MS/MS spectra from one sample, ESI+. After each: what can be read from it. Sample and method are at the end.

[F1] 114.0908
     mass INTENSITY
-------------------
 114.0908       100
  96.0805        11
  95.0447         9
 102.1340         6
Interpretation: C6H12NO+; most likely C6H11NO as [M+H]+. No structure assigned. tR 6.0 min.

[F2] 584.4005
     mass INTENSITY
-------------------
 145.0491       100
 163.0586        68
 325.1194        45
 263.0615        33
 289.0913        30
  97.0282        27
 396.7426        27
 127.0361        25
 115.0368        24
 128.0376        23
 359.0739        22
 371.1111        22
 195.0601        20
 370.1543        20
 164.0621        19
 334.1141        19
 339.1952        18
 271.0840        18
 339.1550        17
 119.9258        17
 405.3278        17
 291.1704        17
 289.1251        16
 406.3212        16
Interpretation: Tentative composition C28H58NO11+. tR 6.3 min.

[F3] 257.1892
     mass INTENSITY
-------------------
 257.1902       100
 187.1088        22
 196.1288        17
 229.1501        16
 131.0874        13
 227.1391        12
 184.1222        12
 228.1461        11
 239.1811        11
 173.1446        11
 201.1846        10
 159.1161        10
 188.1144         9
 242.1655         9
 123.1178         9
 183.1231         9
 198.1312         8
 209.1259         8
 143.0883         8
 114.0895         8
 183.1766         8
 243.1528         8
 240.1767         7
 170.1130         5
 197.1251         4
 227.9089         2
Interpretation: Tentative composition C18H25O+. This scan alone may not settle the call. Much of the strong signal is not assigned to this ion. tR 6.0 min.

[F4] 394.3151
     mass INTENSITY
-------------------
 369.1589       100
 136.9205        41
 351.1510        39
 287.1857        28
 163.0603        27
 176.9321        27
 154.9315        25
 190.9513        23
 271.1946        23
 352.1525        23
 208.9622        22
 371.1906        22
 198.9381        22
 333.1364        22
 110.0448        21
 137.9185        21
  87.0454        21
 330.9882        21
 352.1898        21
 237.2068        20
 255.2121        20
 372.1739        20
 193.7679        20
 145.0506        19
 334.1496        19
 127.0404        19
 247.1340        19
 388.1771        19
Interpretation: Tentative composition C20H44NO6+. Another ion of the same compound would help confirm this. Much of the strong signal is not assigned to this ion. tR 6.1 min.

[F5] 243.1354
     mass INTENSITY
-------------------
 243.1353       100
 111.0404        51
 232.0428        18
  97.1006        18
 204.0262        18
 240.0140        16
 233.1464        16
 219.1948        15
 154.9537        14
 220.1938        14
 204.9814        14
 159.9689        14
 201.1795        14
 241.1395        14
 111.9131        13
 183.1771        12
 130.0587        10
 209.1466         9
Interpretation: Likely CCCC(=O)OC(C)(C)Cc1ccccc1 (C14H20O2, [M+Na]+). Much of the strong signal is not assigned to this ion. tR 6.4 min.

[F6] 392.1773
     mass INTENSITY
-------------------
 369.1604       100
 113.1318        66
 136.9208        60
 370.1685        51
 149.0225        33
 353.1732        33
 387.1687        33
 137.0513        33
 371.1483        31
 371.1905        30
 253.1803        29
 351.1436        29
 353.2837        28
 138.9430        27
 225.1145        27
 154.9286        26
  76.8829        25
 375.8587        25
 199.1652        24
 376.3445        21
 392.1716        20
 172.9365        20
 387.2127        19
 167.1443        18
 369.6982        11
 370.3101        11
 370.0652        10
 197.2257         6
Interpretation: Small ions: 167.1443 C11H19O+, 113.1318 C8H17+. No confident formula. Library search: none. tR 5.8 min.

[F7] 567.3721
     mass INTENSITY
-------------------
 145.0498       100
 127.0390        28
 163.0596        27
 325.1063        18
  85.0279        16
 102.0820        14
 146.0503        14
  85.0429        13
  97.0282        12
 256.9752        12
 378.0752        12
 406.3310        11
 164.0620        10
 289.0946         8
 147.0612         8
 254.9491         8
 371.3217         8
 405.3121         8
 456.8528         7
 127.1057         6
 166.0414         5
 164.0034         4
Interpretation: Tentative composition C28H55O11+. (p = 0.53). tR 6.3 min.
Possible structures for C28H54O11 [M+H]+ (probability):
- CCCCCCCCCCCCCCCCOC1OC(CO)C(OC2OC(CO)C(O)C(O)C2O)C(O)C1O (30%)
- CCCCCCCCCCCCCCCCOC1OC(CO)C(O)C(O)C1OC1OC(CO)C(O)C(O)C1O (4%)
- CCCCCCCCCCCCCCCCOC1OC(COC2OC(CO)C(O)C(O)C2O)C(O)C(O)C1O (4%)
- not listed (62%)
Peaks:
- 85.0279: C4H5O2+
- 97.0282: C5H5O2+
- 127.0390: C6H7O3+
- 145.0498: C6H9O4+
- 163.0596: C6H11O5+

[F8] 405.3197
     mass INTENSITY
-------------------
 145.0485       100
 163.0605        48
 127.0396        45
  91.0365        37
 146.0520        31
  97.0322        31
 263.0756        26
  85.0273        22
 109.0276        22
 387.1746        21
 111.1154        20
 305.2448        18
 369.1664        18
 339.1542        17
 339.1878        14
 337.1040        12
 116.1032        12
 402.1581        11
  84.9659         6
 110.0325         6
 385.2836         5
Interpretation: Tentative composition C22H45O6+. This scan alone may not settle the call. (p = 0.72). tR 6.3 min.
Possible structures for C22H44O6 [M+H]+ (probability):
- 2-hexadecoxy-6-(hydroxymethyl)oxane-3,4,5-triol, CCCCCCCCCCCCCCCCOC1OC(CO)C(O)C(O)C1O (24%)
- 3-hexadecoxy-6-(hydroxymethyl)oxane-2,4,5-triol, CCCCCCCCCCCCCCCCOC1C(O)OC(CO)C(O)C1O (3%)
- 2-[(1R)-1,2-dihydroxyethyl]-5-hexadecoxyoxolane-3,4-diol, CCCCCCCCCCCCCCCCOC1OC(C(O)CO)C(O)C1O (3%)
- not listed (70%)
Peaks:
- 85.0273: C4H5O2+
- 109.0276: C6H5O2+
- 111.1154: C8H15+
- 127.0396: C6H7O3+
- 145.0485: C6H9O4+
- 163.0605: C6H11O5+
- 305.2448: C20H33O2+

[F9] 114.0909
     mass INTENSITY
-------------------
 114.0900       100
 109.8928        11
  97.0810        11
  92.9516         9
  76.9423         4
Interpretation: Tentative composition C6H12NO+. tR 6.2 min.

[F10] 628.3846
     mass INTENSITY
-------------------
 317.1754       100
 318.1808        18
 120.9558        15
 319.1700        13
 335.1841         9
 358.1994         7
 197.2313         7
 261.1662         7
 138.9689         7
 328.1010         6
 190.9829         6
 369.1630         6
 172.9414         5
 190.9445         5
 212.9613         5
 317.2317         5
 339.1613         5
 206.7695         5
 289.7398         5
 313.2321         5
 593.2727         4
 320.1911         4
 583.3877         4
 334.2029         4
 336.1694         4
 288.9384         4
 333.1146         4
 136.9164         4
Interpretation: Tentative composition C36H54NO8+. (p = 0.58). tR 5.8 min.
Peaks:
- 190.9829: C5H3O8+
- 317.1754: C19H25O4+
- 317.2317: C17H33O5+
- 319.1700: C22H23O2+
- 328.1010: C14H18NO8+
- 334.2029: C19H28NO4+
- 335.1841: C19H27O5+
- 358.1994: C21H28NO4+

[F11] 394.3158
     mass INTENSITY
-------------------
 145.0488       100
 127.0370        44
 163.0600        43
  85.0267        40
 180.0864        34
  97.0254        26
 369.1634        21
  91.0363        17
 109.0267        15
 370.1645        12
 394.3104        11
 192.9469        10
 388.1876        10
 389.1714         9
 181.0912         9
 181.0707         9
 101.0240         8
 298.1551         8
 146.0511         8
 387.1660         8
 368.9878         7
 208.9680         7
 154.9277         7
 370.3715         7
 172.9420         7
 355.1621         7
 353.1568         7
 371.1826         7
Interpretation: Tentative composition C20H44NO6+. Much of the strong signal is not assigned to this ion. tR 6.1 min.

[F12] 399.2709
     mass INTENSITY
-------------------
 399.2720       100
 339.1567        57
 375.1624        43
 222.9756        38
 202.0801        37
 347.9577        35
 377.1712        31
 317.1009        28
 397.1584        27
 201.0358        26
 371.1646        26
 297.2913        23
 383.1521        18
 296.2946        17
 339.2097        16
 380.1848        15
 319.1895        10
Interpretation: Tentative composition C20H40NaO6+. Another ion of the same compound would help confirm this. Much of the strong signal is not assigned to this ion. tR 6.4 min.

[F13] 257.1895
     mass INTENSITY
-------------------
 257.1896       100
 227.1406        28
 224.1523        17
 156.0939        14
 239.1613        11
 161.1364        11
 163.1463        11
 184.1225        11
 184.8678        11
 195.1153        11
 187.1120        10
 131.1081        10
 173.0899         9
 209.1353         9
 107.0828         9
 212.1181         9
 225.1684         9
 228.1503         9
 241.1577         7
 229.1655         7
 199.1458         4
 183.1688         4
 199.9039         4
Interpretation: Tentative composition C18H25O+. This scan alone may not settle the call. tR 6.2 min.

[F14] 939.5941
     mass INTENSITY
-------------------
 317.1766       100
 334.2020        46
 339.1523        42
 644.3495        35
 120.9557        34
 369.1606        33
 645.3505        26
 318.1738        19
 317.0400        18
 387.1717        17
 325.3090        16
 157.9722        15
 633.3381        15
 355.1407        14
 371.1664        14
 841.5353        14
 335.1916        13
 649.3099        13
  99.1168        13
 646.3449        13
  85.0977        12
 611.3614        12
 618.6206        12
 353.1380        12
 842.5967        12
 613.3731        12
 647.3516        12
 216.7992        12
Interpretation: Small ions: 99.1168 C7H15+. No confident formula. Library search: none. tR 6.1 min.

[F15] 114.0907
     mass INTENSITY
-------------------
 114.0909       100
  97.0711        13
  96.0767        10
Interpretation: Tentative composition C6H12NO+. This scan alone may not settle the call. tR 6.2 min.

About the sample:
Source given for the study: Homo sapiens
Instrument: maXis
Run details: method: UPLC-Q-TOF maXis positive mode; material: personal beauty product
Project: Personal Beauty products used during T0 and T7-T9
